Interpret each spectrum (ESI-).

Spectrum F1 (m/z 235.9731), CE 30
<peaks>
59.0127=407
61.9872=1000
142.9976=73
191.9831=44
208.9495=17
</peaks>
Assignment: Probably not a sample metabolite as such: salt cluster ion, C4H8NO6PK-. Confidence 0.97. The spectrum may be mixed. Observed at 9.0 min.

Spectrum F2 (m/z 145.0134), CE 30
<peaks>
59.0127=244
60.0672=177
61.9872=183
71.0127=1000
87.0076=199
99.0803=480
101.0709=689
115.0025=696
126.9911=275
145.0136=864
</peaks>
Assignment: Best ion formula, uncertain: C5H5O5-. Confidence 0.84. The spectrum may be mixed. Observed at 9.0 min.
Annotated peaks: m/z 59.0127 C2H3O2- (C3H2O3 lost); m/z 71.0127 C3H3O2- (C2H2O3 lost); m/z 87.0076 C3H3O3- (C2H2O2 lost); m/z 115.0025 C4H3O4- (CH2O lost); m/z 145.0136 C5H5O5- precursor

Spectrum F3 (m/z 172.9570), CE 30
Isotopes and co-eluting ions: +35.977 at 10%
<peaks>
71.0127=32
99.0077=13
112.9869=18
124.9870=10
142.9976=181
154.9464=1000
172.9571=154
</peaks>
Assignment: Likely inorganic or metal-containing ion. Confidence 0.80. Observed at 9.0 min.

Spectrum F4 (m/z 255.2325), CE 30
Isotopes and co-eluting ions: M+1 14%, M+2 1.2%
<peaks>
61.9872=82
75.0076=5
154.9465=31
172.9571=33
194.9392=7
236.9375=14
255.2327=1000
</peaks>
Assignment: Composition C16H31O2-; not identified further. This scan alone may not settle the call. Observed at 9.0 min.

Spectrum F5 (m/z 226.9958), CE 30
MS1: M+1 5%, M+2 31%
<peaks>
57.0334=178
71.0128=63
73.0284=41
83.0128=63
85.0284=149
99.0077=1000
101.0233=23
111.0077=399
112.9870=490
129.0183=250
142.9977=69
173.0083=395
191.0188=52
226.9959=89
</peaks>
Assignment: Likely formula C6H9ClO7 ([M-H]-, ion C6H8ClO7-). Confidence 0.81. Observed at 9.0 min.
Structure candidates, most likely first: O=C1OC(C(O)CO)C2(O)OC12O as [M+Cl]-, p=0.08; 5-[(1S)-1,2-dihydroxyethyl]-4-hydroperoxyoxolane-2,3-dione, O=C1OC(C(O)CO)C(OO)C1=O as [M+Cl]-, p=0.07; 5-[(1S)-1,2-dihydroxyethyl]-3,3-dihydroxyoxolane-2,4-dione, O=C1OC(C(O)CO)C(=O)C1(O)O as [M+Cl]-, p=0.06; O=C(O)C(O)C(O)C(Cl)C(O)C(=O)O as [M-H]- (in silico), p=0.04; something else, p=0.75
Annotated peaks: m/z 57.0334 C3H5O- (C3H3ClO6 lost); m/z 71.0128 C3H3O2- (C3H5ClO5 lost); m/z 73.0284 C3H5O2- (C3H3ClO5 lost); m/z 83.0128 C4H3O2- (C2H5ClO5 lost); m/z 85.0284 C4H5O2- (C2H3ClO5 lost); m/z 99.0077 C4H3O3- (C2H5ClO4 lost); m/z 111.0077 C5H3O3- (CH5ClO4 lost); m/z 112.9870 C4HO4- (C2H7ClO3 lost); m/z 129.0183 C5H5O4- (CH3ClO3 lost); m/z 142.9977 C5H3O5- (CH5ClO2 lost); m/z 173.0083 C6H5O6- (H3ClO lost); m/z 191.0188 C6H7O7- (HCl lost); m/z 226.9959 C6H8ClO7- precursor

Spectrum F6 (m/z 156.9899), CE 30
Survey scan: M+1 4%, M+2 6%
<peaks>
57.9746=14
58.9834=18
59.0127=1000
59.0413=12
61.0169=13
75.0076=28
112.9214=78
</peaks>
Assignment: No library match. No formula scored well. Mass differences fit H3PO4 to 59.0127. Observed at 9.0 min.

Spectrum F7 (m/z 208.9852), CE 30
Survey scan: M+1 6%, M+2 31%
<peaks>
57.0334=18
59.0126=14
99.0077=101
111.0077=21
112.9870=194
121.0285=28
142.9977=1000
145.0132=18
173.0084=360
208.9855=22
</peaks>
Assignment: [M+Cl]- of C6H6O6, probably Dehydroascorbic acid, O=C1OC(C(O)CO)C(=O)C1=O. Confidence 0.80. Observed at 9.0 min.
Structure candidates for C6H6O6 [M+Cl]-, most likely first: Dehydroascorbic acid, O=C1OC(C(O)CO)C(=O)C1=O, p=0.80; something else, p=0.20
Annotated peaks: m/z 99.0077 C4H3O3- (C2H3ClO3 lost); m/z 112.9870 C4HO4- (C2H5ClO2 lost); m/z 142.9977 C5H3O5- (CH3ClO lost); m/z 173.0084 C6H5O6- (HCl lost); m/z 208.9855 C6H6ClO6- precursor

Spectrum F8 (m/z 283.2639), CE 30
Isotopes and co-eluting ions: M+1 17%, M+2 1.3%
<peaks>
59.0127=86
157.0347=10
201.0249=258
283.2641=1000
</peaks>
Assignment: Best ion formula, uncertain: C18H35O2-. Observed at 9.0 min.

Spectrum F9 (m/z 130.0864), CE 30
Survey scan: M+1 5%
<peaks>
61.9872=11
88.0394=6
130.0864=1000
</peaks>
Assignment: Composition C6H12NO2-; not identified further. This scan alone may not settle the call. Observed at 9.0 min.

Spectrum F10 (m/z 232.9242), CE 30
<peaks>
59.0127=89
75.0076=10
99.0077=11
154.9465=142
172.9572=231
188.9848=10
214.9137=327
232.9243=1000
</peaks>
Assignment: Likely inorganic or metal-containing ion. This scan alone may not settle the call. Confidence 0.78. Observed at 9.0 min.

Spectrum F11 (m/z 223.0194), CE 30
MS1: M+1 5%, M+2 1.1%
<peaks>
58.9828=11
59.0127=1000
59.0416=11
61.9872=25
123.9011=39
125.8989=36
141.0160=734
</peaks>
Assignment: Probably not a sample metabolite as such: salt cluster ion, C6H9O6Na2-. Confidence 0.97. Observed at 9.0 min.

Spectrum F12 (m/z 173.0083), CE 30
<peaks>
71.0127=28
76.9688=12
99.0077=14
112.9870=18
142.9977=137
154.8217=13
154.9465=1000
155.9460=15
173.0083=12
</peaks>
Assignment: Composition C6H5O6-; not identified further. This scan alone may not settle the call. Much of the strong signal is not assigned to this ion. The spectrum may be mixed. Observed at 9.0 min.

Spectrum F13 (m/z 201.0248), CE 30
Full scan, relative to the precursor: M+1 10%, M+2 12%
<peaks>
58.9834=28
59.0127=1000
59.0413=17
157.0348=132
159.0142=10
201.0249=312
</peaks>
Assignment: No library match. No formula scored well. Mass differences fit CO2 to 157.0348. Observed at 9.1 min.

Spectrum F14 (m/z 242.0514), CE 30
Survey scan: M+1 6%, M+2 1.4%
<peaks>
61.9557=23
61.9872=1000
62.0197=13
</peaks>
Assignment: Best ion formula, uncertain: C6H12NO9-. Confidence 0.74. Observed at 9.1 min.

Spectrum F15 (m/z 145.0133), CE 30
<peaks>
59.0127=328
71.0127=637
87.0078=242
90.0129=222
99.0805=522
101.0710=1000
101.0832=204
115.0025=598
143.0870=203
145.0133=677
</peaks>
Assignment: Best ion formula, uncertain: C5H5O5-. The spectrum may be mixed. Observed at 9.1 min.

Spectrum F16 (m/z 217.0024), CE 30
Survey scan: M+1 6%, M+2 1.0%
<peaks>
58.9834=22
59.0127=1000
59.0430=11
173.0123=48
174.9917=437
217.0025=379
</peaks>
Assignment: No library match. Candidate ion formulas, none certain: C4H11O6P2- 0.20. Mass differences fit C2H2O to 174.9917. Observed at 9.1 min.

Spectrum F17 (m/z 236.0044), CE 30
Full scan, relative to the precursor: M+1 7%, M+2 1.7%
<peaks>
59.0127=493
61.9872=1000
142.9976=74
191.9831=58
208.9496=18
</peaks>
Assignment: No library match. Candidate ion formulas, none certain: C6H6NO9- 0.73; C7H10NO4S2- 0.26. Assuming C6H6NO9-: main product ions: 142.9976 C5H3O5-, 59.0127 C2H3O2-. Observed at 9.1 min.

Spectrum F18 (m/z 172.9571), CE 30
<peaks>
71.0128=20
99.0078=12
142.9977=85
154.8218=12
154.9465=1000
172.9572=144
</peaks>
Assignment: Likely inorganic or metal-containing ion. Confidence 0.80. Observed at 9.1 min.

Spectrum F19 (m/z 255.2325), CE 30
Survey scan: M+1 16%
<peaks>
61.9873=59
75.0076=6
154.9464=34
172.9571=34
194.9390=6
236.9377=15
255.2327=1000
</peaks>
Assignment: Composition C16H31O2-; not identified further. This scan alone may not settle the call. Observed at 9.1 min.

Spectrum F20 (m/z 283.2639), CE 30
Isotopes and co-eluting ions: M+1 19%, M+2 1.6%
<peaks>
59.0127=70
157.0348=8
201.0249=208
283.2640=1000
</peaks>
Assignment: Best ion formula, uncertain: C18H35O2-. Observed at 9.1 min.

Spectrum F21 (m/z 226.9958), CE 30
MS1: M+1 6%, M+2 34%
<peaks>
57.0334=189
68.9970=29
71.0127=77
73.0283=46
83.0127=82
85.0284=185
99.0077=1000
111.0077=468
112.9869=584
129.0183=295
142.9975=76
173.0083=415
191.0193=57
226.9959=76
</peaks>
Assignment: Likely formula C6H9ClO7 ([M-H]-, ion C6H8ClO7-). Confidence 0.81. Observed at 9.1 min.
Structure candidates, most likely first: O=C1OC(C(O)CO)C2(O)OC12O as [M+Cl]-, p=0.08; 5-[(1S)-1,2-dihydroxyethyl]-4-hydroperoxyoxolane-2,3-dione, O=C1OC(C(O)CO)C(OO)C1=O as [M+Cl]-, p=0.07; 5-[(1S)-1,2-dihydroxyethyl]-3,3-dihydroxyoxolane-2,4-dione, O=C1OC(C(O)CO)C(=O)C1(O)O as [M+Cl]-, p=0.06; O=C(O)C(O)C(O)C(Cl)C(O)C(=O)O as [M-H]- (in silico), p=0.04; something else, p=0.75
Annotated peaks: m/z 57.0334 C3H5O- (C3H3ClO6 lost); m/z 71.0127 C3H3O2- (C3H5ClO5 lost); m/z 73.0283 C3H5O2- (C3H3ClO5 lost); m/z 83.0127 C4H3O2- (C2H5ClO5 lost); m/z 85.0284 C4H5O2- (C2H3ClO5 lost); m/z 99.0077 C4H3O3- (C2H5ClO4 lost); m/z 111.0077 C5H3O3- (CH5ClO4 lost); m/z 112.9869 C4HO4- (C2H7ClO3 lost); m/z 129.0183 C5H5O4- (CH3ClO3 lost); m/z 142.9975 C5H3O5- (CH5ClO2 lost); m/z 173.0083 C6H5O6- (H3ClO lost); m/z 191.0193 C6H7O7- (HCl lost); m/z 226.9959 C6H8ClO7- precursor

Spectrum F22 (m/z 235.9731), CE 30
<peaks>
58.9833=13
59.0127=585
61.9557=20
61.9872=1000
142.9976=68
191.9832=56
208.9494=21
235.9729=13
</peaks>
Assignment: Probably not a sample metabolite as such: salt cluster ion, C4H8NO6PK-. Confidence 0.97. The spectrum may be mixed. Observed at 9.1 min.

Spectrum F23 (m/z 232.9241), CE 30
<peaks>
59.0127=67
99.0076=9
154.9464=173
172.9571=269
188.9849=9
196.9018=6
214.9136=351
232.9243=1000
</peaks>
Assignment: Likely inorganic or metal-containing ion. This scan alone may not settle the call. Confidence 0.78. Observed at 9.1 min.

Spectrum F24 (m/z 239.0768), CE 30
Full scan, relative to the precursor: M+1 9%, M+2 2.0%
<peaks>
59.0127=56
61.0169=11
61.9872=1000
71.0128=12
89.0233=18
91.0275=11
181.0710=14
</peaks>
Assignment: Composition C8H15O8-; not identified further. This scan alone may not settle the call. Much of the strong signal is not assigned to this ion. Observed at 9.1 min.

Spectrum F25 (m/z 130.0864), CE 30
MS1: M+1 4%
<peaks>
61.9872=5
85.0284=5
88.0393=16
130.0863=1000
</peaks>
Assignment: Composition C6H12NO2-; not identified further. Class: Carboxylic acids and derivatives. This scan alone may not settle the call. Confidence 0.96. Observed at 9.1 min.
Annotated peaks: m/z 85.0284 C4H5O2- (C2H7N lost); m/z 88.0393 C3H6NO2- (C3H6 lost); m/z 130.0863 C6H12NO2- precursor

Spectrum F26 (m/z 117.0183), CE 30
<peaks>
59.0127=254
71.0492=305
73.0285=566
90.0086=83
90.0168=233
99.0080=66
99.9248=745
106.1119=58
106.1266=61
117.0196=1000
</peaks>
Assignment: Best ion formula, uncertain: C4H5O4-. The call may need more than this one scan. The spectrum may be mixed. Observed at 9.1 min.

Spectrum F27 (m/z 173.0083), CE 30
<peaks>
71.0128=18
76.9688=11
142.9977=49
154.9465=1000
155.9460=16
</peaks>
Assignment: Composition C6H5O6-; not identified further. This scan alone may not settle the call. Much of the strong signal is not assigned to this ion. The spectrum may be mixed. Observed at 9.1 min.

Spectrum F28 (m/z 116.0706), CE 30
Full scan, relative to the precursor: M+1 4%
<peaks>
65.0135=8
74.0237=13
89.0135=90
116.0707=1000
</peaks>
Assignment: Best ion formula, uncertain: C5H10NO2-. Observed at 9.1 min.

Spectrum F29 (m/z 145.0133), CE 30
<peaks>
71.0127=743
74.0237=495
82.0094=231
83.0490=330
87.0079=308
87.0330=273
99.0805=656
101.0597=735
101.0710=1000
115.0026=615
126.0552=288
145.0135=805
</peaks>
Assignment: Best ion formula, uncertain: C5H5O5-. The spectrum may be mixed. Observed at 9.1 min.

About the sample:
Source: Mus musculus
Acquired on: Thermo Q Exactive HF-X Orbitrap
Sample: method: HILIC negative mode; treatment: fed (control); material: Liver; genotype: wild type; extract: acetonitrile/methanol/water 4/4/2
Title: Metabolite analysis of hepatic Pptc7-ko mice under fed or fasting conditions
